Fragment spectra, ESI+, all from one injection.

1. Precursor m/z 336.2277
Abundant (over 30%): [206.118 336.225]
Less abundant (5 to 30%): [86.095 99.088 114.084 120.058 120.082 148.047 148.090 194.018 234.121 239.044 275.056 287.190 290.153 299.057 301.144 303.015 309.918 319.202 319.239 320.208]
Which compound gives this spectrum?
Losses from the precursor: NH3 to 319.202. Ranked ion formulas (unconfirmed): C18H30N3O3+, score 0.74. The first would be C18H29N3O3 as [M+H]+. If C18H30N3O3+: main product ions: 319.202 C18H27N2O3+, 206.118 C12H16NO2+, 86.095 C5H12N+. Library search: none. tR 118 s.

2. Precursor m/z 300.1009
Abundant (over 30%): [134.061 [C8H8NO+] 198.021 [C8H8NO3S+] 300.101 [precursor]]
Less abundant (5 to 30%): [108.045 [C6H6NO+] 156.014 162.068 199.024 256.076 [C10H14N3O3S+ (loss of C2H4O)]]
Low abundance (up to 5%): [85.075 103.088 125.132 133.085 135.064 150.056 198.237 199.051 215.048 257.073 282.094 285.700 298.079]
Annotation?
Likely formula C12H17N3O4S ([M+H]+, ion C12H18N3O4S+). Likely class: Benzene and substituted derivatives. tR 101 s.

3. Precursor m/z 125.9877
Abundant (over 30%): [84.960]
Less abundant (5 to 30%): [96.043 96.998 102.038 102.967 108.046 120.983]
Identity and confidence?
Likely calcium adduct ion: CaC3H4NO2+. tR 107 s.

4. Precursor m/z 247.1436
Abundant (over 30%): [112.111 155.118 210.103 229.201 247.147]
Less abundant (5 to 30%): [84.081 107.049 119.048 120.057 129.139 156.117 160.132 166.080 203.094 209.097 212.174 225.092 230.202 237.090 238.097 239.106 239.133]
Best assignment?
Low-mass fragments fit 129.139 C7H17N2+, 84.081 C5H10N+. No confident formula. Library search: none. tR 149 s.

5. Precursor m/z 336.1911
Abundant (over 30%): [120.082 [C8H10N+] 189.127 [C13H17O+] 219.149 [C13H19N2O+] 234.124 [C12H16N3O2+] 247.142 [C14H19N2O2+ (loss of C3H7NO2)] 249.065 285.063 313.218]
Less abundant (5 to 30%): [126.091 [C7H12NO+] 127.032 144.042 145.029 [C9H5O2+] 154.088 [C8H12NO2+] 162.112 [C7H16NO3+] 196.077 203.085 [C16H11+] 212.071 220.148 252.146 284.031 303.203 304.156]
Identity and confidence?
Likely formula C17H25N3O4 ([M+H]+, ion C17H26N3O4+). A better scan would help confirm this. tR 113 s.
Chance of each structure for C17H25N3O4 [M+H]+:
Phe-Val-Ala, CC(NC(=O)C(NC(=O)C(N)Cc1ccccc1)C(C)C)C(=O)O, p=12%
other, p=88%

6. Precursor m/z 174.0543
Abundant (over 30%): [146.060 [C9H8NO+ (loss of CO)]]
Less abundant (5 to 30%): [84.958 89.940 92.944 98.984 110.009 124.026 128.048 129.050 130.083 132.001 134.016 134.048 147.064 149.958 150.015 159.073 159.969]
Low abundance (up to 5%): [146.024]
What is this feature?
Likely formula C10H7NO2 ([M+H]+, ion C10H8NO2+). A better scan would help confirm this. tR 128 s.
Chance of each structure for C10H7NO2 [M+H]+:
2-quinolinecarboxylic acid, O=C(O)c1ccc2ccccc2n1, p=35%
other, p=65%

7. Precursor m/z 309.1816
Abundant (over 30%): [114.088 131.119 [C6H15N2O+] 137.059 [C8H9O2+] 309.181 [precursor]]
Less abundant (5 to 30%): [77.876 86.096 [C5H12N+] 113.112 122.036 132.078 136.064 145.030 [C9H5O2+] 146.044 151.078 187.159 228.061 244.077 250.142 [C14H20NO3+ (loss of C2H5NO)] 267.182 279.985 289.125 299.072 307.153]
Which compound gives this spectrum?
Likely formula C16H24N2O4 ([M+H]+, ion C16H25N2O4+). tR 140 s.
Chance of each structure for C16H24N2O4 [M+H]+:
COc1cc(CCC(=O)NCCCCNC(C)=O)ccc1O (in silico), p=11%
other, p=89%

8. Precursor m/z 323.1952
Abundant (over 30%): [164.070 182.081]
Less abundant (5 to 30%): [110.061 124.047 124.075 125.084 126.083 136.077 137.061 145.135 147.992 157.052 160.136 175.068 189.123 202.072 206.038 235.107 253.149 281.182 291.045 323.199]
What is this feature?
Low-mass fragments fit 136.077 C8H10NO+. Ranked ion formulas (unconfirmed): C17H27N2O4+, score 0.13. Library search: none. tR 156 s.

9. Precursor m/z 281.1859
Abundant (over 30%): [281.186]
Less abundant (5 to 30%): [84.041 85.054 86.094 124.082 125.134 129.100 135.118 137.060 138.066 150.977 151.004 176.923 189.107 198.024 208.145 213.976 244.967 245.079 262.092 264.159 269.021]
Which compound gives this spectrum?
Likely formula C15H24N2O3 ([M+H]+, ion C15H25N2O3+). tR 76 s.

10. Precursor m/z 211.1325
Abundant (over 30%): [133.102 [C10H13+ (loss of C2H6O3)] 151.111 [C10H15O+ (piece *C1CCC(=O)C1CC=CCC)] 155.069 [C8H11O3+ (piece *CC1C(=O)CCC1CC(=O)O)] 193.122 [C12H17O2+ (loss of H2O)] 211.134 [precursor]]
Less abundant (5 to 30%): [81.068 83.049 [C5H7O+] 105.071 123.080 [C8H11O+ (loss of C4H8O2)] 125.062 127.075 [C7H11O2+ (loss of C5H8O)] 131.083 134.104 143.998 147.114 162.018 165.125 169.088 175.110 181.063 186.968 194.127]
Which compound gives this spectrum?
[M+H]+ of C12H18O3, probably Jasmonic acid, CCC=CCC1C(=O)CCC1CC(=O)O. tR 138 s.
Chance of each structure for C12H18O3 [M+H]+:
Jasmonic acid, CCC=CCC1C(=O)CCC1CC(=O)O, p=79%
other, p=21%

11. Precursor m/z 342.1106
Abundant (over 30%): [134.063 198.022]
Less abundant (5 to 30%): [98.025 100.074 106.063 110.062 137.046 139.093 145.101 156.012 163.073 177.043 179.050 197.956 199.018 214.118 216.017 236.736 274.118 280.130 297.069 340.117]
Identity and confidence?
Low-mass fragments fit 98.025 C4H4NO2+. No confident formula. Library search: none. tR 116 s.

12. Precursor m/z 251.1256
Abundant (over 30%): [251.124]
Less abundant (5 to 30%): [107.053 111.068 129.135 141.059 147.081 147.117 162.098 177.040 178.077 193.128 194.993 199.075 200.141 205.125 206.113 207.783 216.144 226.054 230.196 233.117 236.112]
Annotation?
Tentative composition C12H20NaO4+. tR 138 s.

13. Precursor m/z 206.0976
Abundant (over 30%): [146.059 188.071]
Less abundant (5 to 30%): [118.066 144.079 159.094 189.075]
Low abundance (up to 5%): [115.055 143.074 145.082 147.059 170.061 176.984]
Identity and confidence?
Tentative composition C15H12N+. Possibly formed in the source. Some main peaks are unassigned, so the spectrum may be mixed. tR 59 s.

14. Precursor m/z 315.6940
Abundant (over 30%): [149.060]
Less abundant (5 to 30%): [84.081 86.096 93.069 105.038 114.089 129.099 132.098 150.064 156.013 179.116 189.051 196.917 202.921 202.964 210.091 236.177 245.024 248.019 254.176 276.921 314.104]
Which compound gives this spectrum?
Low-mass fragments fit 86.096 C5H12N+, 84.081 C5H10N+. No confident formula. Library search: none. tR 135 s.

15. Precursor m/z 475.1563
Abundant (over 30%): [249.073 [C11H14NaO5+]]
Less abundant (5 to 30%): [119.065 146.124 177.110 195.980 201.122 202.112 207.067 [C11H11O4+] 215.033 243.178 250.078 268.021 301.062 323.093 341.106 347.075 361.106 370.989 392.961 427.439 457.195 473.189]
Best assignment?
The ion is C22H28NaO10+. A better scan would help confirm this. tR 152 s.

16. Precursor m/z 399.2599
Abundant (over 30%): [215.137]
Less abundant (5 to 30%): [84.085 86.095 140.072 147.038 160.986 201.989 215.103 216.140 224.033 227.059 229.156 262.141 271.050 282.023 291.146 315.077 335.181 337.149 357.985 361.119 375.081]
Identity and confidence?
The ion is C19H35N4O5+. A better scan would help confirm this. tR 144 s.

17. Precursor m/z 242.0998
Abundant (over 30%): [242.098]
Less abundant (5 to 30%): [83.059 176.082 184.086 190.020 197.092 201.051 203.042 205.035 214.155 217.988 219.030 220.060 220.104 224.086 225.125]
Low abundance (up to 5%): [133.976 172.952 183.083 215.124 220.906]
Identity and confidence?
The ion is C9H17NNaO5+. This ion alone may not settle the call. tR 36 s.

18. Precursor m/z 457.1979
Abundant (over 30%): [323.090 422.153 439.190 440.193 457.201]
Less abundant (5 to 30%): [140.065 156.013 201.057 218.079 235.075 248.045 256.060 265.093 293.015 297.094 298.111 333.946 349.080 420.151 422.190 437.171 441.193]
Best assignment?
Tentative composition C24H29N2O7+. A better scan would help confirm this. tR 133 s.

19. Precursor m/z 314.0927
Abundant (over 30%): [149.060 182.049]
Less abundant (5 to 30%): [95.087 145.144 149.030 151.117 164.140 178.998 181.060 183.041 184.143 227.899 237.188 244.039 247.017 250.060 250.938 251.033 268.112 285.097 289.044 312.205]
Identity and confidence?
Losses from the precursor: C5H8O4 to 182.049. Low-mass fragments fit 95.087 C7H11+. No confident formula. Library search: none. tR 41 s.

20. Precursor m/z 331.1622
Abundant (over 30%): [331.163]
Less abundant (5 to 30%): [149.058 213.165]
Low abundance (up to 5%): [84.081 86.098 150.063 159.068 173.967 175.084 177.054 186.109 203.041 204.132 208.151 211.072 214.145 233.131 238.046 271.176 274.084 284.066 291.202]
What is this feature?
Tentative composition C16H24N2NaO4+. A better scan would help confirm this. tR 139 s.

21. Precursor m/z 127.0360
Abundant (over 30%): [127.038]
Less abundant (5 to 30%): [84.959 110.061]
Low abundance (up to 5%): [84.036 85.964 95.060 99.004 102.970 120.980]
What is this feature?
Losses from the precursor: C2H4 to 99.004. No confident formula. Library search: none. tR 100 s.

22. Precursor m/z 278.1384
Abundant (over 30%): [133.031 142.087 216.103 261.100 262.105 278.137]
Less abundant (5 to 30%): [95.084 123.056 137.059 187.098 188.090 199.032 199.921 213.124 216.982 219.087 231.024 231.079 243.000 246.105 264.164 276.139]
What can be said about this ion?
Tentative composition C15H20NO4+. tR 78 s.

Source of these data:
Organism or sample type: Homo sapiens
MS platform: impact
This injection: material: feces; extract: ethanol-water (9:1); clinical group: healthy; time: day 6; method: C18 reverse phase, ESI positive, Maxis Impact HD
Data set: Malawi Legume Study
